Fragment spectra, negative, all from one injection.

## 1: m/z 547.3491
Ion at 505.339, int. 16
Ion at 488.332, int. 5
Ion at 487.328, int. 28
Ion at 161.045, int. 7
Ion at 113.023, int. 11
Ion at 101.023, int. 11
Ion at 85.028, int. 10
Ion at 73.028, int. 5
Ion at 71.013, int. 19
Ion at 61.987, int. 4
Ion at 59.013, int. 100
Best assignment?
Mass differences fit C2H2O to 505.339, C2H4O2 to 487.328. CE 27.5.

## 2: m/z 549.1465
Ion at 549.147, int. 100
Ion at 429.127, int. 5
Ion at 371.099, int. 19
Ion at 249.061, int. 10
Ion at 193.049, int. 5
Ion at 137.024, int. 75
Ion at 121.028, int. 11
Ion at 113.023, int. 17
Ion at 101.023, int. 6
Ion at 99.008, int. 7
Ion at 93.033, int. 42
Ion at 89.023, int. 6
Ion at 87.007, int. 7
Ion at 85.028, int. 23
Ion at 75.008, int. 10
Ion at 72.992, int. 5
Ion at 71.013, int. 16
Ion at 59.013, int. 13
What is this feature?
Ranked ion formulas (unconfirmed): C23H25N4O12- (94% of fragment height). CE 27.5.

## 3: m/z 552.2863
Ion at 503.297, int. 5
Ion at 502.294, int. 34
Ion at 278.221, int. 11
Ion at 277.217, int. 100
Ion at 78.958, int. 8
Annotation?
A weak lead: LPC 18:3, C26H48NO7P, [M+Cl]-. (p = 0.60). CE 27.5.
Peaks: 277.217 C18H29O2-

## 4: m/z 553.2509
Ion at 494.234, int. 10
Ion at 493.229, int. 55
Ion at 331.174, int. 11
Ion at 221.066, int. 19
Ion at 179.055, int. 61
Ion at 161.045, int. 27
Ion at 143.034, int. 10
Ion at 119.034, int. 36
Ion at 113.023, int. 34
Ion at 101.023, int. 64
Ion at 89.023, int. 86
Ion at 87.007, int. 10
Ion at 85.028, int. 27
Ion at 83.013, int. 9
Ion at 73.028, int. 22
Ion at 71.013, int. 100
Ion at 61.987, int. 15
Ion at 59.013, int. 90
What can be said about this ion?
Ranked ion formulas (unconfirmed): C25H37N4O10- (83% of fragment height). CE 27.5.

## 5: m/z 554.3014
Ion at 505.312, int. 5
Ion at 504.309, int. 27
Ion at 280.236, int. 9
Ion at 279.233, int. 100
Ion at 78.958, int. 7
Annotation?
Likely the lipid LPC 18:2 (C26H50NO7P, [M+Cl]-). (p = 0.71). CE 27.5.
Peaks: 279.233 C18H31O2-

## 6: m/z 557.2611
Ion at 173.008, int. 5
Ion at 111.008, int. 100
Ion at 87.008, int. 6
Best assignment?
Ranked ion formulas (unconfirmed): C28H37N4O8- (92% of fragment height). CE 27.5.

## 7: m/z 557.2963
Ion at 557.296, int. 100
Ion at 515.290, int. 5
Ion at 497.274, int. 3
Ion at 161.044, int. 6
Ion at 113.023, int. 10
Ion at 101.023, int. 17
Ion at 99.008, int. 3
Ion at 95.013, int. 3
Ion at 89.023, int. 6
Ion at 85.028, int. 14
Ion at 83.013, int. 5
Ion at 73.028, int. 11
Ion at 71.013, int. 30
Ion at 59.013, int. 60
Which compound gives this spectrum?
Ion formula probably C28H45O11-. This spectrum alone may not be enough to confirm it. CE 27.5.

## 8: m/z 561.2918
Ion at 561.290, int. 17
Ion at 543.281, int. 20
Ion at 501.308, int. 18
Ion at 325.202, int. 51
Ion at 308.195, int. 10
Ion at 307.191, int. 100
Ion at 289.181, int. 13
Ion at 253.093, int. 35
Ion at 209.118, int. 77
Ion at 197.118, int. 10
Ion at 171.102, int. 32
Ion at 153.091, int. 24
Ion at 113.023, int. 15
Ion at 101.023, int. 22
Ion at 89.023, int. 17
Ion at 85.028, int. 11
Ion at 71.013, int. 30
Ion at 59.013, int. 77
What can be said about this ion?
Ranked ion formulas (unconfirmed): C28H41N4O8- (92% of fragment height). CE 27.5.

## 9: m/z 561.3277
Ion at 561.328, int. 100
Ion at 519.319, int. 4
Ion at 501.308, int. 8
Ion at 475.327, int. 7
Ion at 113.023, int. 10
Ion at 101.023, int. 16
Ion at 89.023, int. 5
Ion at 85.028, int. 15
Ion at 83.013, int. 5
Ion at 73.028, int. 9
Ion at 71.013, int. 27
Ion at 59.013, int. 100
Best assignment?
Ranked ion formulas (unconfirmed): C29H45N4O7- (100% of fragment height). CE 27.5.

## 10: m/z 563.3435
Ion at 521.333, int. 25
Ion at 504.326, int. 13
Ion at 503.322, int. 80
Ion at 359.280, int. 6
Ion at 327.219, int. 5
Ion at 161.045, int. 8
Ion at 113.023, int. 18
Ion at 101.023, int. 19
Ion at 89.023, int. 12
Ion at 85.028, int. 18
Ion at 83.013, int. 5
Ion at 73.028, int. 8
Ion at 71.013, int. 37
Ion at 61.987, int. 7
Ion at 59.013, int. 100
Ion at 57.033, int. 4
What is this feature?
Mass differences fit C2H2O to 521.333, C2H4O2 to 503.322. CE 27.5.

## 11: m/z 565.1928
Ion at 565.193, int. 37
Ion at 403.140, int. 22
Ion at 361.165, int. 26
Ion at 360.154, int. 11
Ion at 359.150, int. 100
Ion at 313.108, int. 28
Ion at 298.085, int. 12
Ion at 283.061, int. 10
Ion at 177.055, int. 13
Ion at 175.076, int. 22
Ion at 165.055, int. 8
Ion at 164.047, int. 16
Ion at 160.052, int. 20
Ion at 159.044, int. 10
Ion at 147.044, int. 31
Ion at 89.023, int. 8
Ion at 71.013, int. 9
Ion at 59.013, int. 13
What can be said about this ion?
Mass differences fit C6H10O5 to 403.140. CE 27.5.

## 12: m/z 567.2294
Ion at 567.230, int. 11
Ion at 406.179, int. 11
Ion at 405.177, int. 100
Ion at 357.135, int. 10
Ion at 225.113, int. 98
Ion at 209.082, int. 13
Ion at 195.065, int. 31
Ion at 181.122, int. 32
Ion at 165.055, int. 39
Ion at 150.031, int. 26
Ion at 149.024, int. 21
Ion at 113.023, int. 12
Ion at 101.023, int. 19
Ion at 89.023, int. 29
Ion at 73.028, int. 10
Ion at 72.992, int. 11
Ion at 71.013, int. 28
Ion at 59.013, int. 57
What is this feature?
Mass differences fit C6H10O5 to 405.177. Small ions: 150.031 C6H4N3O2-. CE 27.5.

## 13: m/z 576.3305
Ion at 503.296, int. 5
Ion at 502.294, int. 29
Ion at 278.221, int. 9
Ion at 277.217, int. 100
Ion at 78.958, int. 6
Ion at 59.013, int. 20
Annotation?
C28H51NO9P-; most likely C26H48NO7P as [M+CH3COO]-. No structure assigned. Class: Glycerophospholipids. (p = 0.85). CE 27.5.
Peaks: 502.294 C25H45NO7P- loss of C3H6O2 | 277.217 C18H29O2-

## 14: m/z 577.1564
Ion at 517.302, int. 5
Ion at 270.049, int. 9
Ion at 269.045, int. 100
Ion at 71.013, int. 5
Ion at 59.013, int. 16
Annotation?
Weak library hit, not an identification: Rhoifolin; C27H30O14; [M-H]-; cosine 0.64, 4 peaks. CE 27.5.

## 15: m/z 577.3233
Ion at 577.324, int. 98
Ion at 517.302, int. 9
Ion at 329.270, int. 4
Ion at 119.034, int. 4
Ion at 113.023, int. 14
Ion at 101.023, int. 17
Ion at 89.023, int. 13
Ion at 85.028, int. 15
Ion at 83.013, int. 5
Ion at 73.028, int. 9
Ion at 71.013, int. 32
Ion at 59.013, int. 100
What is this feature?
Ranked ion formulas (unconfirmed): C29H45N4O8- (89% of fragment height). CE 27.5.

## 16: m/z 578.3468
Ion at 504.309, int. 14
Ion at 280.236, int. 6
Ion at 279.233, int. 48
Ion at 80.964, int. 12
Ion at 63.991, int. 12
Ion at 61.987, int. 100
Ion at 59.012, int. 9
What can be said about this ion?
Ion formula probably C28H53NO9P-. CE 27.5.

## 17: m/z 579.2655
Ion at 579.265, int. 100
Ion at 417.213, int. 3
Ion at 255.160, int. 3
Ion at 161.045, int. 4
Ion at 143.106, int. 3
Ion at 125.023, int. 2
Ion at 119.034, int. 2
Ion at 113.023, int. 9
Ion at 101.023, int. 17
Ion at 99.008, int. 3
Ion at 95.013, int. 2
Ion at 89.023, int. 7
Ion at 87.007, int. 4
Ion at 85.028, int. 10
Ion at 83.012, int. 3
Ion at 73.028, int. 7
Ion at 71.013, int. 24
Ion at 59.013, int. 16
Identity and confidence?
Mass differences fit C6H10O5 to 417.213, C12H20O10 to 255.160. CE 27.5.

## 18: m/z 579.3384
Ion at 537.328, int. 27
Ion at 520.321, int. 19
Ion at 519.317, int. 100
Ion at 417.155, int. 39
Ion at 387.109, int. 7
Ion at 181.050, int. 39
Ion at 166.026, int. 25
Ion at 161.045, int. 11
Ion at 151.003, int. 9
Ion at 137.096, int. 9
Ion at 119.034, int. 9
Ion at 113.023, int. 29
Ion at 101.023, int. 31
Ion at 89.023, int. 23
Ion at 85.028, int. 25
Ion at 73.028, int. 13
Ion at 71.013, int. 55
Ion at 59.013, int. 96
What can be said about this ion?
Mass differences fit C2H2O to 537.328, C2H4O2 to 519.317. Small ions: 166.026 C6H4N3O3-. CE 27.5.

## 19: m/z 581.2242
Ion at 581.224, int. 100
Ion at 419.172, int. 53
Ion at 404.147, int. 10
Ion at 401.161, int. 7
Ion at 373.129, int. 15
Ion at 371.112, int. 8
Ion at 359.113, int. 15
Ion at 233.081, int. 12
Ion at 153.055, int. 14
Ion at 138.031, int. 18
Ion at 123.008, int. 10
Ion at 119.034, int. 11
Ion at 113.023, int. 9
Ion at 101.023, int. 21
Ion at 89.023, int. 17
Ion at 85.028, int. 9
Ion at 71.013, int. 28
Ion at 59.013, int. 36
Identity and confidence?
Ion formula probably C28H37O13-. This spectrum alone may not be enough to confirm it. CE 27.5.

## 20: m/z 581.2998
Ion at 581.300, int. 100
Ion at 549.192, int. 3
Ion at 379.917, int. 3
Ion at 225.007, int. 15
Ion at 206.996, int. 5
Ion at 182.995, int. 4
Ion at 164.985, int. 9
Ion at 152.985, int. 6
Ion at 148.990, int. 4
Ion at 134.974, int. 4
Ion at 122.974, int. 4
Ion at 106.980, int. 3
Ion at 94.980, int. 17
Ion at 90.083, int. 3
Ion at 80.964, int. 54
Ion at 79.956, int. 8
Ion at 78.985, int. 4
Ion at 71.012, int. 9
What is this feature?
Ion formula probably C27H49O11S-. This spectrum alone may not be enough to confirm it. CE 27.5.

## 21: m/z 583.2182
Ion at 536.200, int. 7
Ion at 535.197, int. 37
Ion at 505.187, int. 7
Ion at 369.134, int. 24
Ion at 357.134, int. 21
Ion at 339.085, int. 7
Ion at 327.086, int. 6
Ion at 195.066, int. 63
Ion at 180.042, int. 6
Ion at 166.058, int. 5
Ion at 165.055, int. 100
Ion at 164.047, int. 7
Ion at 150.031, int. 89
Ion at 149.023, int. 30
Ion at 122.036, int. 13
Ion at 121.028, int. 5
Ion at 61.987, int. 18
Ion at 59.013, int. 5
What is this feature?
Small ions: 150.031 C6H4N3O2-, 122.036 C5H4N3O-. CE 27.5.

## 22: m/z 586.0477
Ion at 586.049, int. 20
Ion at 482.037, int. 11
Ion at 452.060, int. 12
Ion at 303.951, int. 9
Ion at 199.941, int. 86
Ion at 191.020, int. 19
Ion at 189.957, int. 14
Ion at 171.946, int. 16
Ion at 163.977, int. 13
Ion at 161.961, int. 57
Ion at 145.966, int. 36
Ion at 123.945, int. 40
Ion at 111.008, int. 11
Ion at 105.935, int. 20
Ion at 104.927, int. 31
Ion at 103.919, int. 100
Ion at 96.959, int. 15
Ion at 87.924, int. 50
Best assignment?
Likely inorganic or metal-containing ion. (p = 0.80). CE 27.5.

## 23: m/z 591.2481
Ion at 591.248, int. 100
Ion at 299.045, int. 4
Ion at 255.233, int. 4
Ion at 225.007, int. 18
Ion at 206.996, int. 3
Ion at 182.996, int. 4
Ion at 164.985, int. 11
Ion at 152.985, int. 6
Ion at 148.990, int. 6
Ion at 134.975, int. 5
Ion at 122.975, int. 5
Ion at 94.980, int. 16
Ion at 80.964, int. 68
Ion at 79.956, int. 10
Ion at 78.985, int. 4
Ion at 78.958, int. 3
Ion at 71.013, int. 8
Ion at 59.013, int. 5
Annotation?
C27H43O12S-; most likely C27H44O12S as [M-H]-. No structure assigned. CE 27.5.

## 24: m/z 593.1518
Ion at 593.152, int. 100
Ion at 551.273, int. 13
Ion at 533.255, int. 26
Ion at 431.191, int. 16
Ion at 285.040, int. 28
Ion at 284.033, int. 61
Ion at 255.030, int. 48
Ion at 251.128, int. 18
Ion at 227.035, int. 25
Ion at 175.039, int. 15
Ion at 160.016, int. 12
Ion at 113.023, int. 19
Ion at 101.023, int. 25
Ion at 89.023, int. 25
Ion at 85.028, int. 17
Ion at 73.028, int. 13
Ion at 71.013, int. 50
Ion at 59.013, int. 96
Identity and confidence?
Ion formula C27H29O15-; adduct and structure open. CE 27.5.

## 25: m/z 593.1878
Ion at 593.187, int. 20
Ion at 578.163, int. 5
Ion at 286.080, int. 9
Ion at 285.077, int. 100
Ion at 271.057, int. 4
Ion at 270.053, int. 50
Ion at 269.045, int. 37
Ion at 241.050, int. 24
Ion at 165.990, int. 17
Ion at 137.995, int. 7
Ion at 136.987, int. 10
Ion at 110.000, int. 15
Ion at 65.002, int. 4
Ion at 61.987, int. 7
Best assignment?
[M-H]- of C28H34O14; a weak lead is 2',6'-Dihydroxy-4-methoxychalcone-4'-O-neohesperid, COc1ccc(C=CC(=O)c2c(O)cc(OC3OC(CO)C(O)C(O)C3OC3OC(C)C(O)C(O)C3O)cc2O)cc1 or something close to it. (p = 0.56). CE 27.5.
Peaks: 593.187 precursor | 285.077 C16H13O5- | 270.053 C15H10O5-• | 269.045 C15H9O5- | 241.050 C14H9O4-

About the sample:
Study organism: Opuntia dillenii
MS platform: Q Exactive
Dataset: Reference metabolome of Opuntia dillenii, several tissues, redundant spectra removed
